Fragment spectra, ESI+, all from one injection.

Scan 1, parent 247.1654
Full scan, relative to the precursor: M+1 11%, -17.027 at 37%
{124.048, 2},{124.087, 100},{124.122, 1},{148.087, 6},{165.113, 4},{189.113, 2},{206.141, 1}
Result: Best ion formula, uncertain: C12H19N6+. (p = 0.74). tR 8 s. Energy setting: 35.
Annotated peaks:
- 124.087 = C6H10N3+
- 148.087 = C8H10N3+ loss of C4H9N3
- 165.113 = C8H13N4+ loss of C4H6N2

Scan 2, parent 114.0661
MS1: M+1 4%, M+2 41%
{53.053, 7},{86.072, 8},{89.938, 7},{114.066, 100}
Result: The ion is C4H8N3O+. This scan alone may not settle the call. tR 25 s. Energy setting: 35.

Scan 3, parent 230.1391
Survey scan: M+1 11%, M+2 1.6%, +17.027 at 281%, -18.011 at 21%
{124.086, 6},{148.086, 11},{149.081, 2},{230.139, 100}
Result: Best ion formula, uncertain: C12H16N5+. (p = 0.88). tR 18 s. Energy setting: 35.
Annotated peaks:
- 124.086 = C6H10N3+
- 148.086 = C8H10N3+ loss of C4H6N2
- 149.081 = C7H9N4+ loss of C5H7N
- 230.139 = precursor

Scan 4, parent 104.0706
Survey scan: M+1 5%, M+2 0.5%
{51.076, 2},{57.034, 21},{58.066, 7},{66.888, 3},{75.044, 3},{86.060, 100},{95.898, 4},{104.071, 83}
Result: [M+H]+ of C4H9NO2; a weak lead is 3-aminoisobutanoic acid, CC(CN)C(=O)O or something close to it. (p = 0.70). tR 32 s. Energy setting: 35.
Ranked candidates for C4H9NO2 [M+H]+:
- 0.40 3-aminoisobutanoic acid, CC(CN)C(=O)O
- 0.60 not listed
Annotated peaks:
- 57.034 = C3H5O+ loss of CH5NO
- 58.066 = C3H8N+ loss of CH2O2
- 86.060 = C4H8NO+ loss of H2O
- 104.071 = precursor

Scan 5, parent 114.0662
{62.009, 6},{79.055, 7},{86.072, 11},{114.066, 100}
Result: Best ion formula, uncertain: C4H8N3O+. This scan alone may not settle the call. The spectrum may be mixed. tR 2 s. Energy setting: 35.

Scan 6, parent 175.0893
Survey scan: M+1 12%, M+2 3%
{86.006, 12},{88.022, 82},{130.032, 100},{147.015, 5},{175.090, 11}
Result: [M+H]+ of C7H14N2OS; best candidate, uncertain: N,N-dimethylmorpholine-4-carbothioamide, CN(C)C(=S)N1CCOCC1. (p = 0.59). tR 22 s. Energy setting: 35.
Ranked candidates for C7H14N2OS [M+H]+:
- 0.59 N,N-dimethylmorpholine-4-carbothioamide, CN(C)C(=S)N1CCOCC1
- 0.41 not listed
Annotated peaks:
- 86.006 = C3H4NS+ loss of C4H11NO
- 88.022 = C3H6NS+ loss of C4H9NO
- 130.032 = C5H8NOS+ loss of C2H7N
- 175.090 = precursor

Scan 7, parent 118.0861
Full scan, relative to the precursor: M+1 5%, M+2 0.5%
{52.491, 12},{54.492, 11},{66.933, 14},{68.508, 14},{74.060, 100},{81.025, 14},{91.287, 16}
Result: The ion is C5H12NO2+. (p = 0.96). tR 28 s. Energy setting: 35.
Annotated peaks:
- 74.060 = C3H8NO+ loss of C2H4O

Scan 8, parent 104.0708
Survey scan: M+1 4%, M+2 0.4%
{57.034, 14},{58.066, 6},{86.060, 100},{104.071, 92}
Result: [M+H]+ of C4H9NO2; a weak lead is 3-aminoisobutanoic acid, CC(CN)C(=O)O or something close to it. (p = 0.70). tR 2 s. Energy setting: 35.
Ranked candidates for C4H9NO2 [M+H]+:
- 0.40 3-aminoisobutanoic acid, CC(CN)C(=O)O
- 0.60 not listed
Annotated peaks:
- 57.034 = C3H5O+ loss of CH5NO
- 58.066 = C3H8N+ loss of CH2O2
- 86.060 = C4H8NO+ loss of H2O
- 104.071 = precursor

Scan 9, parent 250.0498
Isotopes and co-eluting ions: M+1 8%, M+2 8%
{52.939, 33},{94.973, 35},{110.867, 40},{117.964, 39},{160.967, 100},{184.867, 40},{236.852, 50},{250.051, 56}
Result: Likely inorganic or metal-containing ion. (p = 0.65). tR 18 s. Energy setting: 35.

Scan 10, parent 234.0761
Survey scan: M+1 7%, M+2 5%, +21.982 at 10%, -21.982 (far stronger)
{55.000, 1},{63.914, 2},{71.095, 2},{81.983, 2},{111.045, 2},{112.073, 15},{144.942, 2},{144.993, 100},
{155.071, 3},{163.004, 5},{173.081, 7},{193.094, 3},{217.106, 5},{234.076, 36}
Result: [M+Na]+ of C7H17NO4S; best candidate, uncertain: C[N+](C)(CCO)CCCS(=O)(=O)[O-]. Class: Organic sulfonic acids and derivatives. (p = 0.58). tR 8 s. Energy setting: 35.
Ranked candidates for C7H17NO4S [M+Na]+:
- 0.58 C[N+](C)(CCO)CCCS(=O)(=O)[O-]
- 0.42 not listed
Annotated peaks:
- 112.073 = C4H11NNaO+
- 144.993 = C3H6NaO3S+ loss of C4H11NO
- 163.004 = C3H8NaO4S+ loss of C4H9N
- 234.076 = precursor

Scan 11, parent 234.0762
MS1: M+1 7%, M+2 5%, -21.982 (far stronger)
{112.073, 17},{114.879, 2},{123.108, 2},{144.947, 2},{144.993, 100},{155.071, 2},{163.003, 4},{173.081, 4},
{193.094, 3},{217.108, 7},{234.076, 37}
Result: [M+Na]+ of C7H17NO4S; best candidate, uncertain: C[N+](C)(CCO)CCCS(=O)(=O)[O-]. Class: Organic sulfonic acids and derivatives. (p = 0.58). tR 32 s. Energy setting: 35.
Ranked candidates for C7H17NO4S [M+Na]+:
- 0.58 C[N+](C)(CCO)CCCS(=O)(=O)[O-]
- 0.42 not listed
Annotated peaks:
- 112.073 = C4H11NNaO+
- 144.993 = C3H6NaO3S+ loss of C4H11NO
- 163.003 = C3H8NaO4S+ loss of C4H9N
- 234.076 = precursor

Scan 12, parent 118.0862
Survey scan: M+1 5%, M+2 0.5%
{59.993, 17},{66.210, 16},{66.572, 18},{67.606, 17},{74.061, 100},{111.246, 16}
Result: Best ion formula, uncertain: C5H12NO2+. (p = 0.51). tR 5 s. Energy setting: 35.
Annotated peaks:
- 74.061 = C3H8NO+ loss of C2H4O

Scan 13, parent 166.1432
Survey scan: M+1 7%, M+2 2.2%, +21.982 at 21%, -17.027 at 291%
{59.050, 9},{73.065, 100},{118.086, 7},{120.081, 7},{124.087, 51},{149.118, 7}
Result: C7H20NO3+; most likely C7H16O3 as [M+NH4]+. No structure assigned. (p = 0.78). tR 25 s. Energy setting: 35.
Annotated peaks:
- 59.050 = C3H7O+
- 73.065 = C4H9O+ loss of C3H11NO2

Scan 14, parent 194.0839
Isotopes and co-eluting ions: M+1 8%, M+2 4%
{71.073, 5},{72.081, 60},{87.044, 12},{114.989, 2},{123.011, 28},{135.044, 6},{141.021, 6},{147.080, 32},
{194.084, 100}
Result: C7H16NO3S+; most likely C7H17NO4S as [M+H-H2O]+. No structure assigned. This scan alone may not settle the call. (p = 0.71). tR 11 s. Energy setting: 35.
Ranked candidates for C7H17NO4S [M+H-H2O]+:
- 0.32 3-[2-hydroxypropyl(methyl)amino]propane-1-sulfonic acid, CC(O)CN(C)CCCS(=O)(=O)O
- 0.68 not listed
Annotated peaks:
- 72.081 = C4H10N+
- 87.044 = C4H7O2+
- 123.011 = C3H7O3S+ loss of C4H9N
- 194.084 = precursor

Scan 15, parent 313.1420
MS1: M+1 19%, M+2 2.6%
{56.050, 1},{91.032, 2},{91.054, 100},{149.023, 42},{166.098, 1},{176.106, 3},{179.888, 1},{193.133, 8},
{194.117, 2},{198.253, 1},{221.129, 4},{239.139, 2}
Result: [M+H]+ of C19H20O4; probably Benzyl butyl phthalate, CCCCOC(=O)c1ccccc1C(=O)OCc1ccccc1 or a near isomer. Class: Benzene and substituted derivatives. (p = 0.86). tR 15 s. Energy setting: 35.
Ranked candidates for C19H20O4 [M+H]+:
- 0.86 Benzyl butyl phthalate, CCCCOC(=O)c1ccccc1C(=O)OCc1ccccc1
- 0.14 not listed
Annotated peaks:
- 91.054 = C7H7+
- 149.023 = C8H5O3+

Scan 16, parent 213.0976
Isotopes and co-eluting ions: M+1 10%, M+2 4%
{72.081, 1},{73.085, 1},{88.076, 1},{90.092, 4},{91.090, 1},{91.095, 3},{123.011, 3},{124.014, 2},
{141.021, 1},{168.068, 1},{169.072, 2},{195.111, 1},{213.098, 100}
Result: The ion is C7H18NO4S+. Class: Organic sulfonic acids and derivatives. What was isolated is the M+1 isotope of that ion. (p = 0.98). tR 11 s. Energy setting: 35.

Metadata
Species: Mus musculus
Mass spectrometer: Thermo Q Exactive Orbitrap
Time: embryonic day 15
Material: fetal brain
Genotype: wild type dam
Health: normal pregnancy (euglycemic)
Treatment: 13C-glucose infusion of dam for 3 hours
Project: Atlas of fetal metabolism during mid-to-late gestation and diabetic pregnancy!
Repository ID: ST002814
